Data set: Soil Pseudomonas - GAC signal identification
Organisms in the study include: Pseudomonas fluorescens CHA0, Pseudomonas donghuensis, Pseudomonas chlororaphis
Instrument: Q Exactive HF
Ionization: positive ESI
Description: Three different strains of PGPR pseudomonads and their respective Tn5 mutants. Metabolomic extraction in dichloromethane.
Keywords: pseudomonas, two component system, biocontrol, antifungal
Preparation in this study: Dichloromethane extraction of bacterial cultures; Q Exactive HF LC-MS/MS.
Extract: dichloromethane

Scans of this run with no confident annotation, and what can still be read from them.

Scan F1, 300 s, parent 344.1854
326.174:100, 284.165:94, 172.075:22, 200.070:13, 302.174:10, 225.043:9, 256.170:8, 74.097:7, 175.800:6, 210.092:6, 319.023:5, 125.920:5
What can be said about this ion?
Ion formula C20H26NO4+; adduct and structure open.
Peaks: m/z 74.097 C4H12N+ | m/z 172.075 C11H10NO+ | m/z 200.070 C12H10NO2+ | m/z 210.092 C14H12NO+ | m/z 256.170 C17H22NO+ (C3H4O3 lost) | m/z 284.165 C18H22NO2+ (C2H4O2 lost)

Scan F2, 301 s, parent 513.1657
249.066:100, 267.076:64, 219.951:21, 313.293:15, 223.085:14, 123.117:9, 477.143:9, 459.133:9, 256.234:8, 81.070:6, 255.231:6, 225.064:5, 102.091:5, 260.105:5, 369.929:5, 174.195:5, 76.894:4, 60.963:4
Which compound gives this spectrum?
By mass alone: 123.117 C9H15+, 81.070 C6H9+. Formula: undetermined. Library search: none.

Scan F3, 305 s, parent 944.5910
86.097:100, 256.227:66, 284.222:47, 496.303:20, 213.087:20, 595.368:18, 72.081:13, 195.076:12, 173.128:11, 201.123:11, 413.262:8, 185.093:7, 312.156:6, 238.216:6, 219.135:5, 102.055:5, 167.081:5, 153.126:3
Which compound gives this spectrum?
By mass alone: 173.128 C8H17N2O2+, 86.097 C5H12N+. Formula: undetermined. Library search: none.

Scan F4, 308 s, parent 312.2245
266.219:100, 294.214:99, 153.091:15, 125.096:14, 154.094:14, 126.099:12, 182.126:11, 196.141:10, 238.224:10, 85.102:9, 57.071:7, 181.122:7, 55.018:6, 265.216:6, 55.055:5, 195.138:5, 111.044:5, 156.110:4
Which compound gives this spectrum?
Mass differences fit H2O to 294.214, CH2O2 to 266.219. By mass alone: 111.044 C6H7O2+, 85.102 C6H13+. Formula: undetermined. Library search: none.

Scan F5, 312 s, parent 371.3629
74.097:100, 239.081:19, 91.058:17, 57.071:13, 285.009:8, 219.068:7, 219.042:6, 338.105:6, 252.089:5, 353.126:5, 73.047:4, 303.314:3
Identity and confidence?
Ion formula probably C22H47N2O2+.
Peaks: m/z 57.071 C4H9+ | m/z 74.097 C4H12N+

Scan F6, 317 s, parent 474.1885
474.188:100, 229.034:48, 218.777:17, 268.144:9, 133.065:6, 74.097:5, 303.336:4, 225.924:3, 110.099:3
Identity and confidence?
Ion C26H29NNaO6+, likely [M+Na]+ of C26H29NO6; structure open. Another ion of the same compound would help confirm this.
Peaks: m/z 74.097 C4H12N+ | m/z 133.065 C9H9O+ | m/z 229.034 C10H8NNaO4+• | m/z 268.144 C16H21NaO2+• | m/z 474.188 C26H29NNaO6+ precursor

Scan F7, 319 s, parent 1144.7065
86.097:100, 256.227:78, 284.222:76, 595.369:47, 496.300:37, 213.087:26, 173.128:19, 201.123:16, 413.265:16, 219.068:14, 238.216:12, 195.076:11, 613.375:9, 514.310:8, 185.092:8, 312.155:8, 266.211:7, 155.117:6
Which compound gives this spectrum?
By mass alone: 173.128 C8H17N2O2+, 86.097 C5H12N+. Formula: undetermined. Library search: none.

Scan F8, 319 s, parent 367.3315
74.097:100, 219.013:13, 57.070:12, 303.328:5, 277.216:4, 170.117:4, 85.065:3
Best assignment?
Ion formula probably C22H43N2O2+.
Peaks: m/z 57.070 C4H9+ | m/z 74.097 C4H12N+
Candidates for C22H42N2O2 [M+H]+, with the chance of each: N',N'-diethyloctadec-9-enediamide, CCN(CC)C(=O)CCCCCCCC=CCCCCCCCC(N)=O 9% | other 91%

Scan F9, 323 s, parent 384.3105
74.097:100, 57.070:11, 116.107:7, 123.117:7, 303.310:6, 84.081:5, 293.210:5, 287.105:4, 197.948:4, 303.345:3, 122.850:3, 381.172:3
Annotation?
Ion formula probably C22H42NO4+.
Peaks: m/z 57.070 C4H9+ | m/z 74.097 C4H12N+ | m/z 84.081 C5H10N+ | m/z 116.107 C6H14NO+ | m/z 123.117 C9H15+

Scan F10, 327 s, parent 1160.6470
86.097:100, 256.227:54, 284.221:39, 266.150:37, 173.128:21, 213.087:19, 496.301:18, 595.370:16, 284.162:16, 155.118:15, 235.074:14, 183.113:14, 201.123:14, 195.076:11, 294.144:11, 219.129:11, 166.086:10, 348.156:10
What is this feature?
By mass alone: 173.128 C8H17N2O2+, 155.118 C8H15N2O+, 86.097 C5H12N+. Formula: undetermined. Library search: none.

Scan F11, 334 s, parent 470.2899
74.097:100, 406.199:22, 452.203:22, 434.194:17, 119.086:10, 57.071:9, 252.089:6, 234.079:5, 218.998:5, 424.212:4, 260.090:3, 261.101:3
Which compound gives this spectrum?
By mass alone: 119.086 C9H11+, 74.097 C4H12N+. Formula: undetermined. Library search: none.

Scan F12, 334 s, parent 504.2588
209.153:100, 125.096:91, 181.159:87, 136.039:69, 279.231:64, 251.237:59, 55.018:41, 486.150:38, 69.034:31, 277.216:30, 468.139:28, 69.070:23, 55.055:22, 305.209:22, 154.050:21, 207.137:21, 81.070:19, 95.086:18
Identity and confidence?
By mass alone: 154.050 C7H8NO3+, 136.039 C7H6NO2+, 125.096 C8H13O+, 95.086 C7H11+, 81.070 C6H9+, 69.034 C4H5O+. Formula: undetermined. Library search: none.

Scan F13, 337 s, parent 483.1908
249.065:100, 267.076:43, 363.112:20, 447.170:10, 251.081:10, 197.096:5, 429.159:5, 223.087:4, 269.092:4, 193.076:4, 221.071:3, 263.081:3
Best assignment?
Ion formula probably C29H27N2O5+. Another ion of the same compound would help confirm this.
Peaks: m/z 197.096 C14H13O+ | m/z 249.065 C15H9N2O2+ | m/z 251.081 C15H11N2O2+ | m/z 267.076 C15H11N2O3+ | m/z 429.159 C29H21N2O2+ (3 H2O lost) | m/z 447.170 C29H23N2O3+ (2 H2O lost)

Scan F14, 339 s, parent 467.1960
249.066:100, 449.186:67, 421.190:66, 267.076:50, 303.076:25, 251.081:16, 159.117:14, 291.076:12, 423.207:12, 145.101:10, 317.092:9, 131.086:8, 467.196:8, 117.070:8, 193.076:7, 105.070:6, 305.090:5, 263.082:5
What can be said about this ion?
Ion C29H27N2O4+, likely [M+H]+ of C29H26N2O4; structure open.
Peaks: m/z 105.070 C8H9+ | m/z 117.070 C9H9+ | m/z 131.086 C10H11+ | m/z 145.101 C11H13+ | m/z 159.117 C12H15+ | m/z 193.076 C13H9N2+ | m/z 249.066 C15H9N2O2+ | m/z 251.081 C15H11N2O2+ | m/z 263.082 C16H11N2O2+ | m/z 267.076 C15H11N2O3+ | m/z 291.076 C17H11N2O3+ | m/z 317.092 C19H13N2O3+ | m/z 421.190 C28H25N2O2+ (CH2O2 lost) | m/z 423.207 C28H27N2O2+ (CO2 lost) | m/z 449.186 C29H25N2O3+ (H2O lost) | m/z 467.196 C29H27N2O4+ precursor

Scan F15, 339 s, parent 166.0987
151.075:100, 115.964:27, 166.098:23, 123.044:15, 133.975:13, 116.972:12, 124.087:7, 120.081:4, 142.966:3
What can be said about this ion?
By mass alone: 124.087 C6H10N3+, 123.044 C7H7O2+. Formula: undetermined. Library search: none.

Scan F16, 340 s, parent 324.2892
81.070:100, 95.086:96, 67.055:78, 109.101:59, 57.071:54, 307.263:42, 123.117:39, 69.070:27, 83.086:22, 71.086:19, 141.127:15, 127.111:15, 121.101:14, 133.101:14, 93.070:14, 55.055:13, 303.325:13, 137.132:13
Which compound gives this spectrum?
Ion C20H38NO2+, likely [M+NH4]+ of C20H34O2; structure open.
Peaks: m/z 55.055 C4H7+ | m/z 57.071 C4H9+ | m/z 67.055 C5H7+ | m/z 69.070 C5H9+ | m/z 71.086 C5H11+ | m/z 81.070 C6H9+ | m/z 83.086 C6H11+ | m/z 93.070 C7H9+ | m/z 95.086 C7H11+ | m/z 109.101 C8H13+ | m/z 121.101 C9H13+ | m/z 123.117 C9H15+ | m/z 127.111 C8H15O+ | m/z 133.101 C10H13+ | m/z 137.132 C10H17+ | m/z 141.127 C9H17O+ | m/z 307.263 C20H35O2+ (NH3 lost)

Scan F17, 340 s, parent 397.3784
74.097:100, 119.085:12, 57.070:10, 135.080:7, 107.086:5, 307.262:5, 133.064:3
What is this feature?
Ranked ion formulas (unconfirmed): C24H49N2O2+, score 0.79. The first would be C24H48N2O2 as [M+H]+. If C24H49N2O2+: fragments: 135.080 C9H11O+, 119.085 C9H11+, 107.086 C8H11+, 74.097 C4H12N+, 57.070 C4H9+. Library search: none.

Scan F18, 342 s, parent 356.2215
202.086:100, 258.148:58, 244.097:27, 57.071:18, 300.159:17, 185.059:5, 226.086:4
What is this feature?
Ion formula probably C22H30NO3+.
Peaks: m/z 57.071 C4H9+ | m/z 185.059 C12H9O2+ | m/z 202.086 C12H12NO2+ | m/z 244.097 C14H14NO3+ | m/z 258.148 C16H20NO2+ (C6H10O lost)

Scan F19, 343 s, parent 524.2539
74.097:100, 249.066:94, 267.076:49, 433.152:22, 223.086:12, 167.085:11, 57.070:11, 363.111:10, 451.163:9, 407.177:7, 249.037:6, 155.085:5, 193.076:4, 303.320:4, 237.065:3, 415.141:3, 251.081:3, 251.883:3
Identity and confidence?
By mass alone: 155.085 C12H11+, 74.097 C4H12N+. Formula: undetermined. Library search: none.

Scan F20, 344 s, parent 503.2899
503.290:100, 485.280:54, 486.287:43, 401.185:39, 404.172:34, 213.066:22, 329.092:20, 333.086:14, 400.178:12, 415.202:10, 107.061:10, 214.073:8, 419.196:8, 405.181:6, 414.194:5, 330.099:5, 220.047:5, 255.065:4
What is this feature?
Ion formula probably C31H39N2O4+.
Peaks: m/z 107.061 C6H7N2+ | m/z 213.066 C12H9N2O2+ | m/z 214.073 C12H10N2O2+• | m/z 255.065 C15H11O4+ | m/z 400.178 C25H24N2O3+• | m/z 401.185 C25H25N2O3+ | m/z 405.181 C24H25N2O4+ (C7H14 lost) | m/z 415.202 C26H27N2O3+ (C5H12O lost) | m/z 485.280 C31H37N2O3+ (H2O lost) | m/z 486.287 C31H38N2O3+• | m/z 503.290 C31H39N2O4+ precursor

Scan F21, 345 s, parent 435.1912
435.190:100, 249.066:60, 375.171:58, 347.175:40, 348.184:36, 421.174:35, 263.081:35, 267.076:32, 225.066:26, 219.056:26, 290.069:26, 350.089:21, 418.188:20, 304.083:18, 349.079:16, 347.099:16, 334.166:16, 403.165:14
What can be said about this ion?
Ion formula probably C25H27N2O5+.
Peaks: m/z 225.066 C13H9N2O2+ | m/z 249.066 C15H9N2O2+ | m/z 263.081 C16H11N2O2+ | m/z 267.076 C15H11N2O3+ | m/z 290.069 C17H10N2O3+• | m/z 348.184 C22H24N2O2+• | m/z 375.171 C23H23N2O3+ (C2H4O2 lost) | m/z 403.165 C24H23N2O4+ (CH4O lost) | m/z 435.190 C25H27N2O5+ precursor

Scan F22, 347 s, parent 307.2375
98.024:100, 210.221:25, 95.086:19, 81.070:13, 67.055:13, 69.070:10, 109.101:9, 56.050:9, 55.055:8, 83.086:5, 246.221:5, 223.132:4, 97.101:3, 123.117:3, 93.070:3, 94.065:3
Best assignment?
Ion formula probably C18H31N2O2+. Another ion of the same compound would help confirm this.
Peaks: m/z 55.055 C4H7+ | m/z 56.050 C3H6N+ | m/z 67.055 C5H7+ | m/z 69.070 C5H9+ | m/z 81.070 C6H9+ | m/z 83.086 C6H11+ | m/z 95.086 C7H11+ | m/z 98.024 C4H4NO2+ | m/z 109.101 C8H13+ | m/z 210.221 C14H28N+ (C4H3NO2 lost) | m/z 246.221 C17H28N+ (CH3NO2 lost)

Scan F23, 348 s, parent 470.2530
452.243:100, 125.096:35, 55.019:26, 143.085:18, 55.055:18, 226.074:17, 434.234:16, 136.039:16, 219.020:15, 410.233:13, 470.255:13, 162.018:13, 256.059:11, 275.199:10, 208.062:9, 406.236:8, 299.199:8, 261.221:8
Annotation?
Ion formula probably C27H36NO6+.
Peaks: m/z 55.019 C3H3O+ | m/z 55.055 C4H7+ | m/z 125.096 C8H13O+ | m/z 136.039 C7H6NO2+ | m/z 143.085 C11H11+ | m/z 410.233 C25H32NO4+ (C2H4O2 lost) | m/z 434.234 C27H32NO4+ (2 H2O lost) | m/z 452.243 C27H34NO5+ (H2O lost) | m/z 470.255 C27H36NO6+ precursor

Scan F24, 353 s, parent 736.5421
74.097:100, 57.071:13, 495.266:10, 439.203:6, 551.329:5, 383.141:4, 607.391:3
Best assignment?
By mass alone: 74.097 C4H12N+. Ranked ion formulas (unconfirmed): C46H75NO4P+, score 0.18. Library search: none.

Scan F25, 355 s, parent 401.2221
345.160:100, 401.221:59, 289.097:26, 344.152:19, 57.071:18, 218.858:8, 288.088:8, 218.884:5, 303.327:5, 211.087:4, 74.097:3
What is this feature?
Mass differences fit C4H8 to 345.160. Ranked ion formulas (unconfirmed): C26H29N2O2+, score 0.88. The first would be C26H28N2O2 as [M+H]+. If C26H29N2O2+: main product ions: 345.160 C22H21N2O2+, 289.097 C18H13N2O2+, 57.071 C4H9+. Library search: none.
